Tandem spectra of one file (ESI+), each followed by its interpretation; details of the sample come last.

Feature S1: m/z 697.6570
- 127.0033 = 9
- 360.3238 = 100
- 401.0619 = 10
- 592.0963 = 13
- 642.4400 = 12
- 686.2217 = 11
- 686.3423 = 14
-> The ion is C44H86N2NaO2+. This ion alone may not settle the call. Observed at 145 s. CE 30.

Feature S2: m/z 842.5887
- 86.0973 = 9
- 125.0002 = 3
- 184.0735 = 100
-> Tentatively the lipid PC 38:4;O2 (C46H84NO10P, [M+H]+). Observed at 145 s. CE 30.
Peaks:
- 86.0973 = C5H12N+
- 184.0735 = C5H15NO4P+

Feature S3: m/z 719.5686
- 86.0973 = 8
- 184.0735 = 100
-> Ion C39H80N2O7P+, likely [M+H]+ of C39H79N2O7P; structure open. Observed at 146 s. CE 30.
Peaks:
- 86.0973 = C5H12N+
- 184.0735 = C5H15NO4P+

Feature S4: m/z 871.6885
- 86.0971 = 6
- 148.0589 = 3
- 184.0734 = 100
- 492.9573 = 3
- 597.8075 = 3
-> Tentative composition C49H96N2O8P+. Observed at 146 s. CE 30.
Peaks:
- 86.0971 = C5H12N+
- 184.0734 = C5H15NO4P+

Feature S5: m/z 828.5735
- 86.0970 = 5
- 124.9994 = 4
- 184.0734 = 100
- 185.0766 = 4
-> Tentative composition C43H84NNaO10P+. This ion alone may not settle the call. The spectrum may be mixed. Observed at 148 s. CE 30.
Peaks:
- 86.0970 = C5H12N+

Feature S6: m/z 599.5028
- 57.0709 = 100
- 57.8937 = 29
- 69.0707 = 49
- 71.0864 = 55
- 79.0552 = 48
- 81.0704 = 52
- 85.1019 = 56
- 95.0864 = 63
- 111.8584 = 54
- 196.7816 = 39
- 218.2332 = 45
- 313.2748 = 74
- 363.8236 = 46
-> Tentative composition C39H67O4+. Observed at 149 s. CE 30.
Peaks:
- 57.0709 = C4H9+
- 69.0707 = C5H9+
- 71.0864 = C5H11+
- 79.0552 = C6H7+
- 81.0704 = C6H9+
- 85.1019 = C6H13+
- 95.0864 = C7H11+
- 313.2748 = C19H37O3+

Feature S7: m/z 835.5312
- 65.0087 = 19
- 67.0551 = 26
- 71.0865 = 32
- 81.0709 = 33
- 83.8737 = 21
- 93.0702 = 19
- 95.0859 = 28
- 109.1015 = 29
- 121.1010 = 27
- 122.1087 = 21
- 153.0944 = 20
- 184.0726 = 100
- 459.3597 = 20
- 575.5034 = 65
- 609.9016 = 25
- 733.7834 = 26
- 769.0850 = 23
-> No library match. No confident formula. By mass alone: 109.1015 C8H13+, 95.0859 C7H11+, 93.0702 C7H9+, 81.0709 C6H9+, 71.0865 C5H11+, 67.0551 C5H7+. Observed at 149 s. CE 30.

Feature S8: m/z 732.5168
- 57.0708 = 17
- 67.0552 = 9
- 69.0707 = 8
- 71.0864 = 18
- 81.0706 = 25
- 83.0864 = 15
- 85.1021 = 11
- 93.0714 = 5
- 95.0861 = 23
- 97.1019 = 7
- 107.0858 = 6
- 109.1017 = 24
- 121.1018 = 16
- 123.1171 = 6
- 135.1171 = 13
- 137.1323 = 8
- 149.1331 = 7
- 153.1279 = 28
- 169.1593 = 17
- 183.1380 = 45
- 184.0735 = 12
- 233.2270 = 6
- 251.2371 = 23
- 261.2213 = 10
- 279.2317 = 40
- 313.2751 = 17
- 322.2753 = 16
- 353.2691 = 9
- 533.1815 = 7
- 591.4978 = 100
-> The ion is C39H75NO9P+. Observed at 149 s. CE 30.
Peaks:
- 57.0708 = C4H9+
- 67.0552 = C5H7+
- 69.0707 = C5H9+
- 71.0864 = C5H11+
- 81.0706 = C6H9+
- 83.0864 = C6H11+
- 85.1021 = C6H13+
- 95.0861 = C7H11+
- 97.1019 = C7H13+
- 107.0858 = C8H11+
- 109.1017 = C8H13+
- 121.1018 = C9H13+
- 123.1171 = C9H15+
- 135.1171 = C10H15+
- 137.1323 = C10H17+
- 149.1331 = C11H17+
- 153.1279 = C10H17O+
- 169.1593 = C11H21O+
- 183.1380 = C11H19O2+
- 184.0735 = C5H15NO4P+
- 233.2270 = C17H29+
- 313.2751 = C19H37O3+
- 322.2753 = C20H36NO2+
- 353.2691 = C21H37O4+

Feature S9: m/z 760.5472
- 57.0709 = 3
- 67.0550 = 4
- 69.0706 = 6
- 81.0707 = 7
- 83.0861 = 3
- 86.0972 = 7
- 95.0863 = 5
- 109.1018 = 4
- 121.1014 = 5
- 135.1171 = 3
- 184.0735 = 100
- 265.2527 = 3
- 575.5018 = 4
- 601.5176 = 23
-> Tentative composition C41H79NO9P+. Class: Glycerophospholipids. This scan alone may not settle the call. Observed at 149 s. CE 30.
Peaks:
- 67.0550 = C5H7+
- 69.0706 = C5H9+
- 81.0707 = C6H9+
- 86.0972 = C5H12N+
- 95.0863 = C7H11+
- 121.1014 = C9H13+
- 184.0735 = C5H15NO4P+

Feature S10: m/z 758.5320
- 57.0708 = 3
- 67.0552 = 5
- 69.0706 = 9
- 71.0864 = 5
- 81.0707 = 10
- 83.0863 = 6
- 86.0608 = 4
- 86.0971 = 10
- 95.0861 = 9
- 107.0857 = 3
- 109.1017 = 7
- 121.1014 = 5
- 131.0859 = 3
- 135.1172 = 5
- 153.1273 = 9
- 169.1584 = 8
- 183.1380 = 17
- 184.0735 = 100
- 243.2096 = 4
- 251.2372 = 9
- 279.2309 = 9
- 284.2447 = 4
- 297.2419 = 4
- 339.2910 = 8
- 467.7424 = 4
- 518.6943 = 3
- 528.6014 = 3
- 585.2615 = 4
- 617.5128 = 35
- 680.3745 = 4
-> Tentative composition C41H77NO9P+. Observed at 150 s. CE 30.
Peaks:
- 67.0552 = C5H7+
- 69.0706 = C5H9+
- 71.0864 = C5H11+
- 81.0707 = C6H9+
- 83.0863 = C6H11+
- 86.0971 = C5H12N+
- 95.0861 = C7H11+
- 109.1017 = C8H13+
- 121.1014 = C9H13+
- 135.1172 = C10H15+
- 153.1273 = C10H17O+
- 183.1380 = C11H19O2+
- 184.0735 = C5H15NO4P+
- 251.2372 = C17H31O+
- 339.2910 = C21H39O3+

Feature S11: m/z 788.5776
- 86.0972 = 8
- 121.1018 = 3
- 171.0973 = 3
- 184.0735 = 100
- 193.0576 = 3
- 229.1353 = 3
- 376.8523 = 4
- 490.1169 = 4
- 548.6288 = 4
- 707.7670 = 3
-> Ion C43H83NO9P+, likely [M+H]+ of C43H82NO9P; structure open. Observed at 151 s. CE 30.
Peaks:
- 86.0972 = C5H12N+
- 184.0735 = C5H15NO4P+

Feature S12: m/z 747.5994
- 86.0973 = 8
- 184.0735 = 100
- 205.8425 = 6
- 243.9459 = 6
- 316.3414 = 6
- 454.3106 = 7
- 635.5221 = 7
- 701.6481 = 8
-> Tentative composition C41H84N2O7P+. Observed at 158 s. CE 30.
Peaks:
- 86.0973 = C5H12N+
- 184.0735 = C5H15NO4P+
- 635.5221 = C39H72O4P+

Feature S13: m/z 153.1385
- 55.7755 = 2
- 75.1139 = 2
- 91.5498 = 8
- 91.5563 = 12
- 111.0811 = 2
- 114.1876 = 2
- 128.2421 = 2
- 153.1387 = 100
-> Tentative composition C9H17N2+. This scan alone may not settle the call. Observed at 160 s. CE 30.

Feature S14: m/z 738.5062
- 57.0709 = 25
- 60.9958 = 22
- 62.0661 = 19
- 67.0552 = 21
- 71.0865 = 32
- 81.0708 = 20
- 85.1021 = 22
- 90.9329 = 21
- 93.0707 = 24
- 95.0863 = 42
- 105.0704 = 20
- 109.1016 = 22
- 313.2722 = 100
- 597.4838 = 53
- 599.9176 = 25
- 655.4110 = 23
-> The ion is C41H73NO8P+. Class: Glycerophospholipids. Observed at 161 s. CE 30.
Peaks:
- 57.0709 = C4H9+
- 67.0552 = C5H7+
- 71.0865 = C5H11+
- 81.0708 = C6H9+
- 85.1021 = C6H13+
- 93.0707 = C7H9+
- 95.0863 = C7H11+
- 105.0704 = C8H9+
- 109.1016 = C8H13+

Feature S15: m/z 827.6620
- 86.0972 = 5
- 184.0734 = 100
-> Tentative composition C47H92N2O7P+. This ion alone may not settle the call. Observed at 162 s. CE 30.
Peaks:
- 86.0972 = C5H12N+
- 184.0734 = C5H15NO4P+

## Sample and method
Organism: Homo sapiens
Acquired on: Thermo Q Exactive Orbitrap
Extract: methanol
Material: whole blood
Method: reversed-phase C18, positive mode
Clinical group: healthy control
Run details: chromatography: Reversed phase; Phenomenex Kinetex C18 (30 x 2.1mm,1.7um); sample source: Whole blood
Study: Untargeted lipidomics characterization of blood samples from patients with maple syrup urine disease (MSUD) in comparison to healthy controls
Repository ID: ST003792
